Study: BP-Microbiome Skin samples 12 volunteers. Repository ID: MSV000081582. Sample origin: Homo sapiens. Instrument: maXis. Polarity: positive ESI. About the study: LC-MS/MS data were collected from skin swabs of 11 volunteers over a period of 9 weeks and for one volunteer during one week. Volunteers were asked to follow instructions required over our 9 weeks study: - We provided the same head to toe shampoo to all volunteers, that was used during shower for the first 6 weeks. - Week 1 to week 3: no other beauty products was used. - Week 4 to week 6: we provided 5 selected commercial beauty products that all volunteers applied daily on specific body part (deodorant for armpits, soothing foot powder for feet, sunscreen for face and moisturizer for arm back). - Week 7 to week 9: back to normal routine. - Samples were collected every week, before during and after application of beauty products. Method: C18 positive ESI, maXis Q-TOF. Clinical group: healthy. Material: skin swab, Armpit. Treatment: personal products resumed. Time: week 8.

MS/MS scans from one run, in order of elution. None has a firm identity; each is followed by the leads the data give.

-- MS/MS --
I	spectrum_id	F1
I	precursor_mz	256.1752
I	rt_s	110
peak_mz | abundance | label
89.0587 | 0.157 | C4H9O2+ (loss of C6H17NO4)
123.1393 | 0.061 | 
133.0846 | 0.129 | C6H13O3+ (loss of C4H13NO3)
177.1135 | 0.049 | C8H17O4+ (loss of C2H9NO2)
195.1192 | 0.052 | 
221.1629 | 0.049 | 
239.1490 | 1.000 | C10H23O6+ (loss of NH3)
240.1486 | 0.133 | 
Assignment: [M+NH4]+ of C10H22O6, probably pentaethylene glycol, OCCOCCOCCOCCOCCO. This scan alone may not settle the call.
Candidates for C10H22O6 [M+NH4]+, with the chance of each: 0.82 pentaethylene glycol, OCCOCCOCCOCCOCCO; 0.18 not listed

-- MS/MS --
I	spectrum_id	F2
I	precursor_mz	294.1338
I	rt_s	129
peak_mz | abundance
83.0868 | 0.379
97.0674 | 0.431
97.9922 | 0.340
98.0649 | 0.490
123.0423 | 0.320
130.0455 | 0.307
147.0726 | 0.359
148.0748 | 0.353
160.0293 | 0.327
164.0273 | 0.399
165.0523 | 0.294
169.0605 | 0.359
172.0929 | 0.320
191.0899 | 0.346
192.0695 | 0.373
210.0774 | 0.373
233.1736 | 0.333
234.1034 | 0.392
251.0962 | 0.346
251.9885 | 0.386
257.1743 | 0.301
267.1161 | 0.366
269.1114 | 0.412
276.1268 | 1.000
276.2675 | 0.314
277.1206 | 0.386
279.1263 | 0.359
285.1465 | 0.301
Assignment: Ion formula probably C15H20NO5+. This scan alone may not settle the call. Some main peaks are unassigned, so the spectrum may be mixed.

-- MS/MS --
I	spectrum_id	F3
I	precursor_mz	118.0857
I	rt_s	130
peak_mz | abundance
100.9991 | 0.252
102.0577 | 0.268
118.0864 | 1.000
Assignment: Ion formula C5H12NO2+; adduct and structure open. This scan alone may not settle the call.

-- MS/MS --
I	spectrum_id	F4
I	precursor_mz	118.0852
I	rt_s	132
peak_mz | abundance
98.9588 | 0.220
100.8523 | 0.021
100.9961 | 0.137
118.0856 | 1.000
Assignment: Ion formula probably C5H12NO2+. This scan alone may not settle the call.

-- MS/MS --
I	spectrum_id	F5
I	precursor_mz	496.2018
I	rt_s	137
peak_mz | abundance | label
112.8839 | 0.116 | 
127.0345 | 0.090 | 
135.0414 | 0.114 | 
137.0586 | 0.103 | C8H9O2+
145.0505 | 0.123 | C6H9O4+
154.0613 | 0.138 | 
170.0052 | 0.142 | 
170.0569 | 0.120 | 
171.0608 | 0.090 | 
185.0816 | 1.000 | C9H13O4+
186.0824 | 0.284 | 
215.0303 | 0.118 | 
227.0911 | 0.105 | C11H15O5+
263.0767 | 0.099 | C10H15O8+
267.1257 | 0.085 | 
279.1295 | 0.087 | 
281.1292 | 0.125 | 
281.9764 | 0.074 | 
294.1182 | 0.112 | C11H20NO8+
299.1064 | 0.074 | 
311.1096 | 0.088 | 
317.1230 | 0.094 | C14H21O8+ (loss of C6H13NO5)
347.1387 | 0.142 | 
351.1016 | 0.092 | 
352.0744 | 0.105 | 
369.1283 | 0.088 | 
383.0485 | 0.092 | 
417.1331 | 0.099 | 
Assignment: Ion formula probably C20H34NO13+.

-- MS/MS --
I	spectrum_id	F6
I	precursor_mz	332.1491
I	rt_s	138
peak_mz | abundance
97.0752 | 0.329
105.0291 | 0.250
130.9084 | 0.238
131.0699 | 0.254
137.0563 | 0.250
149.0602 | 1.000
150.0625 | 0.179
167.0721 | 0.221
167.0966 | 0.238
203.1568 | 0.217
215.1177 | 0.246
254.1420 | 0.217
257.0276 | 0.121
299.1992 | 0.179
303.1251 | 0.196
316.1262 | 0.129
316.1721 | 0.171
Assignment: Ion formula probably C18H22NO5+. Some main peaks are unassigned, so the spectrum may be mixed.

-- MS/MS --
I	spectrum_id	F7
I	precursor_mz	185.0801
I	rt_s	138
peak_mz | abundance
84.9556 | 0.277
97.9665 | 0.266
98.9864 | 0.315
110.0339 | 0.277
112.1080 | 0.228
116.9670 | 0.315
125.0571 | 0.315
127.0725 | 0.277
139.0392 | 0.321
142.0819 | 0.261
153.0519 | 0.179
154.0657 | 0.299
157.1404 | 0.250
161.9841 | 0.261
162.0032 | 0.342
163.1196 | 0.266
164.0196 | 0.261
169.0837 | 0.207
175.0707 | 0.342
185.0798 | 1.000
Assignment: Ion formula C9H13O4+; adduct and structure open. This scan alone may not settle the call. Some main peaks are unassigned, so the spectrum may be mixed.

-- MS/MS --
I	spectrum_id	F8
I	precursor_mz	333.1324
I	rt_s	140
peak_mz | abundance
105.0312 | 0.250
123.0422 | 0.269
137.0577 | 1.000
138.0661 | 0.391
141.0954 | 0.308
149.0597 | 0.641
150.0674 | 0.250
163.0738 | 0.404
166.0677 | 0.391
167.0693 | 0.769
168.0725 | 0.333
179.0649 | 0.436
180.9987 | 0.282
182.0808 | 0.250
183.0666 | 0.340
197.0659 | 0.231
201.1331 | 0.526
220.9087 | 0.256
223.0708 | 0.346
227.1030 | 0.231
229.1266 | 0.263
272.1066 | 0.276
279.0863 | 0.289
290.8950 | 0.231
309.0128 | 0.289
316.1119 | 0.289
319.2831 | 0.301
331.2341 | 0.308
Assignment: Ion formula probably C18H21O6+. Some main peaks are unassigned, so the spectrum may be mixed.

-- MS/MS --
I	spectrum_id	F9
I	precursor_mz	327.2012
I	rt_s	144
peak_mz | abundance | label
89.0593 | 0.547 | C4H9O2+
107.0702 | 0.066 | C4H11O3+
131.0730 | 0.138 | 
131.8928 | 0.063 | 
133.0844 | 0.594 | C6H13O3+ (loss of C8H18O5)
134.0875 | 0.096 | 
135.0899 | 0.068 | 
151.1042 | 0.070 | 
162.1132 | 0.055 | 
176.0797 | 0.065 | 
177.1115 | 0.389 | C8H17O4+ (loss of C6H14O4)
178.1167 | 0.086 | 
191.0295 | 0.053 | 
195.1175 | 0.058 | 
211.0351 | 0.063 | 
220.2416 | 0.062 | 
221.1414 | 0.107 | 
227.1631 | 0.057 | C13H23O3+ (loss of CH8O5)
234.0548 | 0.057 | 
239.1243 | 0.072 | 
239.1478 | 0.102 | C10H23O6+ (loss of C4H8O2)
240.1511 | 0.070 | 
283.1781 | 0.159 | 
283.2096 | 0.075 | 
283.2331 | 0.085 | 
285.2847 | 0.051 | 
301.0763 | 0.060 | 
327.2008 | 1.000 | C14H31O8+ precursor
Assignment: C14H30O8, seen as [M+H]+; assigned to heptaethylene glycol, OCCOCCOCCOCCOCCOCCOCCO. Class: Organooxygen compounds. This scan alone may not settle the call.
Candidates for C14H30O8 [M+H]+, with the chance of each: 0.93 heptaethylene glycol, OCCOCCOCCOCCOCCOCCOCCO; 0.07 not listed

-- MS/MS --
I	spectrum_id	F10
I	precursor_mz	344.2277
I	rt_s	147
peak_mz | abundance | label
86.0992 | 0.042 | 
89.0598 | 0.122 | C4H9O2+
127.9863 | 0.047 | 
132.1052 | 0.040 | 
133.0857 | 0.178 | C6H13O3+
177.1112 | 0.154 | C8H17O4+ (loss of C6H17NO4)
221.1412 | 0.052 | 
283.1764 | 0.045 | C12H27O7+ (loss of C2H7NO)
327.2018 | 1.000 | C14H31O8+ (loss of NH3)
328.2083 | 0.125 | 
329.2005 | 0.063 | 
344.2263 | 0.134 | C14H34NO8+ precursor
Assignment: Ion formula probably C14H34NO8+. Another ion of the same compound would help confirm this.

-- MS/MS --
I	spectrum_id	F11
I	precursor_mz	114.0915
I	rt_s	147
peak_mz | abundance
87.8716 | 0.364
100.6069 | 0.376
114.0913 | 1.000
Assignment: Ion formula probably C6H12NO+. This scan alone may not settle the call.

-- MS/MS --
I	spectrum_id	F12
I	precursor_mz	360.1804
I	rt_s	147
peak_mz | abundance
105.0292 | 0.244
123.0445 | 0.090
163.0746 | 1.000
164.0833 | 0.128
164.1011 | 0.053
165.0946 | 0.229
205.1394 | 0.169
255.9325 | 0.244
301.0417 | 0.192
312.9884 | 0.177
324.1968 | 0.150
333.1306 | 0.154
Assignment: Ion formula probably C20H26NO5+. Some main peaks are unassigned, so the spectrum may be mixed.

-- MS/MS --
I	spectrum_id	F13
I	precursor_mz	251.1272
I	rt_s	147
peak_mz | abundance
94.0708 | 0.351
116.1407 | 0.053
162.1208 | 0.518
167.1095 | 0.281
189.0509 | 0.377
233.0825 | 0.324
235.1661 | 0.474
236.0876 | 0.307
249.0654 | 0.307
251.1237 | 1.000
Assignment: Ion formula probably C12H20NaO4+. This scan alone may not settle the call. Some main peaks are unassigned, so the spectrum may be mixed.

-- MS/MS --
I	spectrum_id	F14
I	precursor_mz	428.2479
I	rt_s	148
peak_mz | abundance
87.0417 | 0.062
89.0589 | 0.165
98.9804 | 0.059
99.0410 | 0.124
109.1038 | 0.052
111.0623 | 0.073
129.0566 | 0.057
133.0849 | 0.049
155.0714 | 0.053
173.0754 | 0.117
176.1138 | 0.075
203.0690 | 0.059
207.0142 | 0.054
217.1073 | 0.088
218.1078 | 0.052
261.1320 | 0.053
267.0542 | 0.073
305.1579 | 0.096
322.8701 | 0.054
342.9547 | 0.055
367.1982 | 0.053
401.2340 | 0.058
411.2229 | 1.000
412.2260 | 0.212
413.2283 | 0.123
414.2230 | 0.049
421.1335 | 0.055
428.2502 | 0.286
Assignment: Losses from the precursor: NH3 to 411.2229. Fragments with one fitting formula: 89.0589 C4H9O2+.

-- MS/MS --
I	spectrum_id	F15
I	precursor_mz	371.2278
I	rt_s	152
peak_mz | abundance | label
89.0599 | 0.644 | C4H9O2+
90.0616 | 0.195 | 
99.0536 | 0.066 | 
125.9902 | 0.091 | 
131.0675 | 0.074 | 
133.0856 | 0.567 | C6H13O3+
134.0874 | 0.166 | 
135.1042 | 0.078 | 
139.0743 | 0.080 | C8H11O2+
151.0967 | 0.098 | C6H15O4+
177.1118 | 0.595 | C8H17O4+ (loss of C8H18O5)
177.9944 | 0.100 | 
178.1119 | 0.149 | 
179.1261 | 0.069 | C8H19O4+ (loss of C8H16O5)
218.8423 | 0.081 | 
221.1324 | 0.087 | 
239.1425 | 0.078 | 
263.9801 | 0.080 | 
265.1603 | 0.087 | 
279.0962 | 0.092 | 
283.1787 | 0.104 | 
317.2757 | 0.094 | 
321.0936 | 0.063 | 
327.1986 | 0.110 | C14H31O8+ (loss of C2H4O)
351.1721 | 0.086 | 
353.2224 | 0.087 | 
357.0601 | 0.081 | 
371.2285 | 1.000 | C16H35O9+ precursor
Assignment: Ion formula probably C16H35O9+. This scan alone may not settle the call.

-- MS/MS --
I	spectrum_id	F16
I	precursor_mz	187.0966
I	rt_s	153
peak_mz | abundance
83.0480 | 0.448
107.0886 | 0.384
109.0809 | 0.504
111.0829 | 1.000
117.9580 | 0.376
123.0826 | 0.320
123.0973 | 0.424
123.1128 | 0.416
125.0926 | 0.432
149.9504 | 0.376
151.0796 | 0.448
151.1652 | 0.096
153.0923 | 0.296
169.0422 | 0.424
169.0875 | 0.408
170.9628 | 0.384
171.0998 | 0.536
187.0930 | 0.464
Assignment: Ion formula C9H15O4+; adduct and structure open. This scan alone may not settle the call. Some main peaks are unassigned, so the spectrum may be mixed.

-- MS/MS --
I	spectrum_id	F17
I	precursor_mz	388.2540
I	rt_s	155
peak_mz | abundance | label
89.0583 | 0.171 | C4H9O2+
95.0800 | 0.044 | 
133.0860 | 0.381 | C6H13O3+
134.0858 | 0.068 | 
135.1162 | 0.041 | C10H15+
149.0209 | 0.042 | 
175.0891 | 0.044 | 
177.1127 | 0.151 | C8H17O4+
221.1409 | 0.101 | 
239.1523 | 0.040 | 
283.1797 | 0.050 | 
309.1981 | 0.049 | 
328.0379 | 0.044 | 
371.2289 | 1.000 | C16H35O9+ (loss of NH3)
371.3107 | 0.041 | 
372.2326 | 0.219 | 
373.2393 | 0.055 | 
388.2519 | 0.516 | C16H38NO9+ precursor
Assignment: [M+NH4]+ of C16H34O9, probably Octaethylene glycol, OCCOCCOCCOCCOCCOCCOCCOCCO. Class: Organooxygen compounds.
Candidates for C16H34O9 [M+NH4]+, with the chance of each: 0.84 Octaethylene glycol, OCCOCCOCCOCCOCCOCCOCCOCCO; 0.16 not listed

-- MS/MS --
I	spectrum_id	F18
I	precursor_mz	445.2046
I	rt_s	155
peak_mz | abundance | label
80.9473 | 0.113 | 
95.0480 | 0.126 | C6H7O+
105.0719 | 0.090 | 
133.0643 | 0.088 | C9H9O+
145.0497 | 0.091 | C6H9O4+
147.0822 | 0.091 | 
149.0925 | 0.096 | 
159.0801 | 0.101 | C11H11O+
169.0883 | 0.095 | 
175.0747 | 0.159 | C11H11O2+
187.1152 | 0.099 | 
190.0909 | 0.098 | 
193.0849 | 0.148 | C11H13O3+
196.1016 | 0.083 | 
211.1089 | 0.081 | 
212.1193 | 0.098 | 
217.1245 | 0.171 | 
219.1405 | 0.121 | 
241.1142 | 0.098 | 
247.1310 | 0.239 | C15H19O3+ (loss of C6H14O7)
248.1279 | 0.081 | 
265.1434 | 1.000 | C15H21O4+ (loss of C6H12O6)
266.1510 | 0.138 | 
295.0530 | 0.091 | 
310.1741 | 0.083 | 
327.9263 | 0.090 | 
411.2144 | 0.144 | 
430.1480 | 0.095 | 
Assignment: [M+H]+ of C21H32O10; a weak lead is dihydrophaseic acid 4-O-glucoside, CC(C=CC1(O)C2(C)COC1(C)CC(OC1OC(CO)C(O)C(O)C1O)C2)=CC(=O)O or something close to it.
Candidates for C21H32O10 [M+H]+, with the chance of each: 0.63 dihydrophaseic acid 4-O-glucoside, CC(C=CC1(O)C2(C)COC1(C)CC(OC1OC(CO)C(O)C(O)C1O)C2)=CC(=O)O; 0.37 not listed

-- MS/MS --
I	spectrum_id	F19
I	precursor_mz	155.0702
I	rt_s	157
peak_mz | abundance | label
79.0555 | 0.434 | C6H7+ (loss of C2H4O3)
85.0648 | 1.000 | C5H9O+ (loss of C3H2O2)
86.0641 | 0.124 | 
93.0689 | 0.425 | C7H9+ (loss of CH2O3)
99.0438 | 0.504 | C5H7O2+ (loss of C3H4O)
100.9421 | 0.487 | 
112.9727 | 0.319 | 
127.0749 | 0.584 | C7H11O2+ (loss of CO)
131.9727 | 0.142 | 
135.9497 | 0.549 | 
137.9747 | 0.478 | 
153.0727 | 0.584 | 
155.0714 | 0.124 | C8H11O3+ precursor
Assignment: Ion formula probably C8H11O3+.
Candidates for C8H10O3 [M+H]+, with the chance of each: 0.17 2-ethylcyclohexane-1,3,5-trione, CCC1C(=O)CC(=O)CC1=O; 0.10 4,4-bis(ethenyl)-1,3-dioxan-2-one, C=CC1(C=C)CCOC(=O)O1; 0.07 methyl 2-(prop-2-ynoxymethyl)prop-2-enoate, C#CCOCC(=C)C(=O)OC; 0.05 3-ethyl-4-ethylideneoxolane-2,5-dione, CC=C1C(=O)OC(=O)C1CC; 0.61 not listed
